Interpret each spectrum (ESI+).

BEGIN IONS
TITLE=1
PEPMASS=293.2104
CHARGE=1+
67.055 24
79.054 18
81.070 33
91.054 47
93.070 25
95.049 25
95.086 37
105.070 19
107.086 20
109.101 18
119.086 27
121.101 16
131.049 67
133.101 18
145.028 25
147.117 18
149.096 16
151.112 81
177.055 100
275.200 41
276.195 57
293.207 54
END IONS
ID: Ion formula C18H29O3+; adduct and structure open. (p = 1.00). Eluted at 3.1 min.
Annotated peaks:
275.200 C18H27O2+ loss of H2O
151.112 C10H15O+
149.096 C10H13O+
147.117 C11H15+
133.101 C10H13+
131.049 C9H7O+
121.101 C9H13+
119.086 C9H11+
109.101 C8H13+
107.086 C8H11+
105.070 C8H9+
95.086 C7H11+
95.049 C6H7O+
93.070 C7H9+
91.054 C7H7+
81.070 C6H9+
79.054 C6H7+
67.055 C5H7+

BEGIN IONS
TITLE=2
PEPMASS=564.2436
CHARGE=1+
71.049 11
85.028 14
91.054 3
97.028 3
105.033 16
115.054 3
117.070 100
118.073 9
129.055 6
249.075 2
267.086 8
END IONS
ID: Tentatively CC1OC(OCC2OC(OCC=Cc3ccccc3)C(O)C(O)C2OC(=O)c2ccccc2)C(O)C(O)C1O or a related isomer (C28H34O11, [M+NH4]+). Class: Fatty Acyls. (p = 0.52). Eluted at 3.5 min.
Annotated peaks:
267.086 C13H15O6+
129.055 C6H9O3+
117.070 C9H9+
105.033 C7H5O+
85.028 C4H5O2+
71.049 C4H7O+
Chance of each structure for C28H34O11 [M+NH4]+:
CC1OC(OCC2OC(OCC=Cc3ccccc3)C(O)C(O)C2OC(=O)c2ccccc2)C(O)C(O)C1O 24%
other 76%

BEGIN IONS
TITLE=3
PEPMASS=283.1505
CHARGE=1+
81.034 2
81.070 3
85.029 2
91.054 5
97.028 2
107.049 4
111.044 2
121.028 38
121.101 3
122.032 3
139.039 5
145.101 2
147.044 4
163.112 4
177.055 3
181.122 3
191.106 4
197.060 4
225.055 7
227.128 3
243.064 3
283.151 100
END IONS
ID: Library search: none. Formula: undetermined. Small ions: 145.101 C11H13+, 121.101 C9H13+, 91.054 C7H7+, 85.029 C4H5O2+, 81.070 C6H9+, 81.034 C5H5O+. Eluted at 2.9 min.

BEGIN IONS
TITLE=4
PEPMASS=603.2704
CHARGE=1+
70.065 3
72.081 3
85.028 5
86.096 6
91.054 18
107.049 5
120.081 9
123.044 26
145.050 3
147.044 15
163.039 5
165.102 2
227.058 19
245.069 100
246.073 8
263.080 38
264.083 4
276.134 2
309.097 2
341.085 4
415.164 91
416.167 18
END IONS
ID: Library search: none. Formula: undetermined. Small ions: 120.081 C8H10N+, 91.054 C7H7+, 86.096 C5H12N+, 85.028 C4H5O2+. Eluted at 2.7 min.

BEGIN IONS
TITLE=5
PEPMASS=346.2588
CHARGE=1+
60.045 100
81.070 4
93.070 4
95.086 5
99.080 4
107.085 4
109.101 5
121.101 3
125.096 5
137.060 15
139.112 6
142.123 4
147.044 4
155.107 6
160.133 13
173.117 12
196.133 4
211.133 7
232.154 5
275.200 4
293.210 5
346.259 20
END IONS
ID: Ion formula C18H36NO5+; adduct and structure open. This scan alone may not settle the call. (p = 0.91). Eluted at 3.2 min.
Annotated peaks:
346.259 C18H36NO5+ precursor
293.210 C18H29O3+ loss of 2 H2O + NH3
232.154 C11H22NO4+
173.117 C9H17O3+
160.133 C8H18NO2+
155.107 C9H15O2+
142.123 C8H16NO+
139.112 C9H15O+
137.060 C8H9O2+
125.096 C8H13O+
109.101 C8H13+
99.080 C6H11O+
95.086 C7H11+
81.070 C6H9+
60.045 C2H6NO+

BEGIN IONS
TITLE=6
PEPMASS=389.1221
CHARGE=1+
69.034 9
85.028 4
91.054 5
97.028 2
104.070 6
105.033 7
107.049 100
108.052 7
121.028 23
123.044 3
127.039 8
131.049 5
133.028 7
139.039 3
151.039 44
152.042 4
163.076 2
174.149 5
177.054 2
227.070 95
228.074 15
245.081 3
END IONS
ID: Likely formula C20H20O8 ([M+H]+, ion C20H21O8+). (p = 0.76). Eluted at 3.1 min.
Annotated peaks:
227.070 C14H11O3+
151.039 C8H7O3+
133.028 C8H5O2+
131.049 C9H7O+
127.039 C6H7O3+
121.028 C7H5O2+
107.049 C7H7O+
105.033 C7H5O+
91.054 C7H7+
69.034 C4H5O+

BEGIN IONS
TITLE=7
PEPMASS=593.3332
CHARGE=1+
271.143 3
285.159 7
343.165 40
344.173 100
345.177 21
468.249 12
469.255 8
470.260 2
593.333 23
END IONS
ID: Likely formula C33H44N4O6 ([M+H]+, ion C33H45N4O6+). (p = 0.74). Eluted at 3.2 min.
Annotated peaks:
593.333 C33H45N4O6+ precursor
468.249 C26H34N3O5+
344.173 C19H24N2O4+•
343.165 C19H23N2O4+
285.159 C17H21N2O2+
Chance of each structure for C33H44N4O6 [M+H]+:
CCC1=C(C)C(Cc2[nH]c(C=C3N=C(CC4NC(=O)C(C)C4CC)C(C)=C3CCC(=O)O)c(CCC(=O)O)c2C)NC1=O (in silico) 16%
other 84%

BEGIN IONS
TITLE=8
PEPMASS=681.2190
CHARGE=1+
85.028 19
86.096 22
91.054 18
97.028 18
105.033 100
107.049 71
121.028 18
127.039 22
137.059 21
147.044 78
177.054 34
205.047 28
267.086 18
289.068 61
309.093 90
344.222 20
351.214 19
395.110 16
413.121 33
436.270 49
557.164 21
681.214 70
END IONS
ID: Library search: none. Formula: undetermined. Small ions: 97.028 C5H5O2+, 91.054 C7H7+, 86.096 C5H12N+, 85.028 C4H5O2+. Eluted at 3.5 min.

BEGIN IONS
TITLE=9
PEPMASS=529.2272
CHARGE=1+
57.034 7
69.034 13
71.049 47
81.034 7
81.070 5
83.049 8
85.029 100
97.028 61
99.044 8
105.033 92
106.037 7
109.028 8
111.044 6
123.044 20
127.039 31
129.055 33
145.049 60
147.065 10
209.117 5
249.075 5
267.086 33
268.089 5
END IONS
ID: Ion formula probably C25H37O12+. (p = 0.51). Eluted at 2.7 min.
Annotated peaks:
267.086 C13H15O6+
249.075 C13H13O5+
209.117 C12H17O3+
147.065 C6H11O4+
145.049 C6H9O4+
129.055 C6H9O3+
127.039 C6H7O3+
123.044 C7H7O2+
111.044 C6H7O2+
109.028 C6H5O2+
105.033 C7H5O+
99.044 C5H7O2+
97.028 C5H5O2+
85.029 C4H5O2+
83.049 C5H7O+
81.070 C6H9+
81.034 C5H5O+
71.049 C4H7O+
69.034 C4H5O+
57.034 C3H5O+

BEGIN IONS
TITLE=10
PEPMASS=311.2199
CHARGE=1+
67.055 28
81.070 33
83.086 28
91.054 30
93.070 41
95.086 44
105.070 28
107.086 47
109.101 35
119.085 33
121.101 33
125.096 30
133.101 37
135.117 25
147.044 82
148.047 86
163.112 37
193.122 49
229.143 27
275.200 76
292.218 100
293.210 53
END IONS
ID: Ion formula C18H31O4+; adduct and structure open. (p = 1.00). Eluted at 3.3 min.
Annotated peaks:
293.210 C18H29O3+ loss of H2O
275.200 C18H27O2+ loss of 2 H2O
229.143 C12H21O4+ loss of C6H10
193.122 C12H17O2+
163.112 C11H15O+
147.044 C9H7O2+
135.117 C10H15+
133.101 C10H13+
125.096 C8H13O+
121.101 C9H13+
119.085 C9H11+
109.101 C8H13+
107.086 C8H11+
105.070 C8H9+
95.086 C7H11+
93.070 C7H9+
91.054 C7H7+
83.086 C6H11+
81.070 C6H9+
67.055 C5H7+

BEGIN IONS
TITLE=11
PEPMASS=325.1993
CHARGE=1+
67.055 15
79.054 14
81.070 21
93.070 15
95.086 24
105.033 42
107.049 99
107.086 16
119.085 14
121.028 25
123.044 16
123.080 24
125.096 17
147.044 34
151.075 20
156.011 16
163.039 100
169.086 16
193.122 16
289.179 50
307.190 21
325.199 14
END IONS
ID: Ion formula probably C18H29O5+. (p = 0.78). Eluted at 3.5 min.
Annotated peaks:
325.199 C18H29O5+ precursor
307.190 C18H27O4+ loss of H2O
289.179 C18H25O3+ loss of 2 H2O
193.122 C12H17O2+
169.086 C9H13O3+
163.039 C9H7O3+
151.075 C9H11O2+
147.044 C9H7O2+
125.096 C8H13O+
123.080 C8H11O+
123.044 C7H7O2+
121.028 C7H5O2+
119.085 C9H11+
107.086 C8H11+
107.049 C7H7O+
105.033 C7H5O+
95.086 C7H11+
93.070 C7H9+
81.070 C6H9+
79.054 C6H7+
67.055 C5H7+

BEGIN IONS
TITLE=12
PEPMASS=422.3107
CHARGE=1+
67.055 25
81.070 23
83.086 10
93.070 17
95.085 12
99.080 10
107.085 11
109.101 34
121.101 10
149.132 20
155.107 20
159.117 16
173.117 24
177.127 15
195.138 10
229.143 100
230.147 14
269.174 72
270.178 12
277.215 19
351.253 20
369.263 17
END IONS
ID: Probably MG 18:1;O3, C21H40O7, as [M+NH4]+. (p = 0.73). Eluted at 3.5 min.
Annotated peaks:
369.263 C21H37O5+ loss of 2 H2O + NH3
351.253 C21H35O4+ loss of H9NO3
277.215 C18H29O2+
229.143 C12H21O4+
195.138 C12H19O2+
177.127 C12H17O+
173.117 C9H17O3+
159.117 C12H15+
155.107 C9H15O2+
149.132 C11H17+
121.101 C9H13+
109.101 C8H13+
107.085 C8H11+
99.080 C6H11O+
95.085 C7H11+
93.070 C7H9+
83.086 C6H11+
81.070 C6H9+
67.055 C5H7+

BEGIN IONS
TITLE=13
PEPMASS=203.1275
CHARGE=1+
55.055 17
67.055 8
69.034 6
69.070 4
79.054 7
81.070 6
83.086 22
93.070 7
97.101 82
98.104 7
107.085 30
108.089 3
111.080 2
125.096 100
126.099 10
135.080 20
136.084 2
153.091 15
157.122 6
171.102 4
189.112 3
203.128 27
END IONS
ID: Tentatively COC(=O)CCCCCCCC(=O)O (C10H18O4, [M+H]+). (p = 0.66). Eluted at 3.5 min.
Annotated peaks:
203.128 C10H19O4+ precursor
157.122 C9H17O2+ loss of CH2O2
153.091 C9H13O2+ loss of CH6O2
135.080 C9H11O+ loss of CH8O3
125.096 C8H13O+ loss of C2H6O3
107.085 C8H11+ loss of C2H8O4
97.101 C7H13+
93.070 C7H9+
83.086 C6H11+
81.070 C6H9+
79.054 C6H7+
69.034 C4H5O+
67.055 C5H7+
55.055 C4H7+
Chance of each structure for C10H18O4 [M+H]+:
COC(=O)CCCCCCCC(=O)O 66%
Sebacic acid, O=C(O)CCCCCCCCC(=O)O 9%
other 25%

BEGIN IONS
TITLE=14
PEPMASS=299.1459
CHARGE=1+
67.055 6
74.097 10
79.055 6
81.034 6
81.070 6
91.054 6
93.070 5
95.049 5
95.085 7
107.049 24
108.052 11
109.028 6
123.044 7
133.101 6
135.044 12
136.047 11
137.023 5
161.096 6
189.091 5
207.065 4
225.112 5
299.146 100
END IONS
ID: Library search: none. Formula: undetermined. Small ions: 133.101 C10H13+, 95.085 C7H11+, 93.070 C7H9+, 91.054 C7H7+, 81.070 C6H9+, 81.034 C5H5O+, 79.055 C6H7+, 74.097 C4H12N+, 67.055 C5H7+. Eluted at 3.4 min.

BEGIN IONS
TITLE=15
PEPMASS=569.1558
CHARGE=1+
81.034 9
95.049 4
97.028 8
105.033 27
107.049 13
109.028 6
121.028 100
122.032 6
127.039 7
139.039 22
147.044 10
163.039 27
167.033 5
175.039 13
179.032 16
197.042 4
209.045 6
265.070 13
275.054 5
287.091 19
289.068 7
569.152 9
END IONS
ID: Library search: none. Formula: undetermined. Small ions: 97.028 C5H5O2+, 81.034 C5H5O+. Eluted at 3.4 min.

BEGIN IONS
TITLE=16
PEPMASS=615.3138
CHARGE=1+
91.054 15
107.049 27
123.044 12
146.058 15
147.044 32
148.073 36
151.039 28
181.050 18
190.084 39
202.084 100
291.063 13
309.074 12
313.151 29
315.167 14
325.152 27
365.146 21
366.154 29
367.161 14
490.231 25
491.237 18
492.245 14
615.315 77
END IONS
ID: Likely formula C33H44N4O6 ([M+Na]+, ion C33H44N4NaO6+). Class: Tetrapyrroles and derivatives. Another ion of the same compound would help confirm this. (p = 0.79). Eluted at 3.2 min.
Annotated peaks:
615.315 C33H44N4NaO6+ precursor
492.245 C26H35N3NaO5+
491.237 C26H34N3NaO5+•
202.084 C10H13NNaO2+
190.084 C9H13NNaO2+
181.050 C9H9O4+
151.039 C8H7O3+
148.073 C7H11NNaO+
147.044 C9H7O2+
146.058 C7H9NNaO+
123.044 C7H7O2+
107.049 C7H7O+
91.054 C7H7+

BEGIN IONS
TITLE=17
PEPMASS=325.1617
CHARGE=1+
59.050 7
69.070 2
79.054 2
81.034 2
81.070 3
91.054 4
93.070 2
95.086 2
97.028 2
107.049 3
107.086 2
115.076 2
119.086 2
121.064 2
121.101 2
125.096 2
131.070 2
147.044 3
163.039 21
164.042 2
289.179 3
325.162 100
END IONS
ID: Likely formula C15H26O6 ([M+Na]+, ion C15H26NaO6+). (p = 0.77). Eluted at 2.9 min.
Annotated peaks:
325.162 C15H26NaO6+ precursor
163.039 C9H7O3+
147.044 C9H7O2+
131.070 C6H11O3+
125.096 C8H13O+
121.101 C9H13+
121.064 C8H9O+
119.086 C9H11+
115.076 C6H11O2+
107.086 C8H11+
107.049 C7H7O+
97.028 C5H5O2+
95.086 C7H11+
93.070 C7H9+
91.054 C7H7+
81.070 C6H9+
81.034 C5H5O+
79.054 C6H7+
69.070 C5H9+
59.050 C3H7O+

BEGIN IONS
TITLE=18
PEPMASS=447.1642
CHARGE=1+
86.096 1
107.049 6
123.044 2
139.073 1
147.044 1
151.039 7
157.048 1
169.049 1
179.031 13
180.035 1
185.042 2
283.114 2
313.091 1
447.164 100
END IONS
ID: Ion formula probably C23H27O9+. Eluted at 2.7 min.

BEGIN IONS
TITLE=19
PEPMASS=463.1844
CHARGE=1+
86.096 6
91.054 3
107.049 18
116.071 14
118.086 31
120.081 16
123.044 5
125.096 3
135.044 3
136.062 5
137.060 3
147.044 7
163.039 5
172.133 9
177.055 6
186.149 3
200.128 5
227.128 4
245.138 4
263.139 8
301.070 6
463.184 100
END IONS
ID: Tentatively Diferuloyl putrescine, COc1cc(C=CC(=O)NCCCCNC(=O)C=Cc2ccc(O)c(OC)c2)ccc1O (C24H28N2O6, [M+Na]+). This scan alone may not settle the call. (p = 0.55). Eluted at 3.2 min.
Annotated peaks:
463.184 C24H28N2NaO6+ precursor
301.070 C16H13O6+
263.139 C14H19N2O3+
245.138 C12H21O5+
227.128 C12H19O4+
200.128 C10H18NO3+
186.149 C10H20NO2+
177.055 C10H9O3+
172.133 C9H18NO2+
163.039 C9H7O3+
147.044 C9H7O2+
137.060 C8H9O2+
135.044 C8H7O2+
125.096 C8H13O+
123.044 C7H7O2+
120.081 C8H10N+
118.086 C5H12NO2+
116.071 C5H10NO2+
107.049 C7H7O+
91.054 C7H7+
86.096 C5H12N+
Chance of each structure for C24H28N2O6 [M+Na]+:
Diferuloyl putrescine, COc1cc(C=CC(=O)NCCCCNC(=O)C=Cc2ccc(O)c(OC)c2)ccc1O 55%
COc1ccc(C=CC(=O)NCCCCNC(=O)C=Cc2ccc(OC)c(O)c2)cc1O 4%
other 41%

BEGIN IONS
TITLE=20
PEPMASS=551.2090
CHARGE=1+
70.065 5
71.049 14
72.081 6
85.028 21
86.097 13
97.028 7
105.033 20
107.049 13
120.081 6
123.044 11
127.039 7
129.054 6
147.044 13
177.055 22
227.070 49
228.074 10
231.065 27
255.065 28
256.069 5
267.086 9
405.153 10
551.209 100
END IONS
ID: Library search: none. Candidate ion formulas, none certain: C22H35N2O14+, score 0.16. Mass differences fit C6H10O4 to 405.153. Small ions: 120.081 C8H10N+, 107.049 C7H7O+, 97.028 C5H5O2+, 86.097 C5H12N+, 85.028 C4H5O2+, 72.081 C4H10N+, 71.049 C4H7O+, 70.065 C4H8N+. Eluted at 2.9 min.

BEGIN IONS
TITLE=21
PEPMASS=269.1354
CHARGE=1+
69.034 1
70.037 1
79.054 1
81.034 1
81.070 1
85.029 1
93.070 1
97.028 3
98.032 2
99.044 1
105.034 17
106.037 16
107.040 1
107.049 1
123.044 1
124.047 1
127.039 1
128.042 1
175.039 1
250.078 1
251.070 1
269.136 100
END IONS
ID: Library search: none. Formula: undetermined. Small ions: 85.029 C4H5O2+, 69.034 C4H5O+. Eluted at 2.8 min.

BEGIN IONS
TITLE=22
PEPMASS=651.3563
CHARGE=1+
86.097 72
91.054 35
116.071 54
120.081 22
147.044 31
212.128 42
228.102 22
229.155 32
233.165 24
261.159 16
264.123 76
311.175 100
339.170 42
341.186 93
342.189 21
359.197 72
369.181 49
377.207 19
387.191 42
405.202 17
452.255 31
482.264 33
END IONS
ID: Ion formula probably C32H51N4O10+. (p = 0.64). Eluted at 2.9 min.
Annotated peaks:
452.255 C28H36O5+•
405.202 C21H29N2O6+
387.191 C21H27N2O5+
377.207 C20H29N2O5+
369.181 C21H25N2O4+
359.197 C20H27N2O4+
341.186 C20H25N2O3+
339.170 C20H23N2O3+
311.175 C19H23N2O2+
264.123 C14H18NO4+
261.159 C15H21N2O2+
233.165 C14H21N2O+
229.155 C11H21N2O3+
228.102 C14H14NO2+
212.128 C11H18NO3+
147.044 C9H7O2+
120.081 C8H10N+
116.071 C5H10NO2+
91.054 C7H7+
86.097 C5H12N+

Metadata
Organism or sample type: Mus musculus
Mass spectrometer: Q Exactive
Material: feces
Strain: C57BL/6N
Method: C18 UHPLC, Q Exactive, positive mode
Project: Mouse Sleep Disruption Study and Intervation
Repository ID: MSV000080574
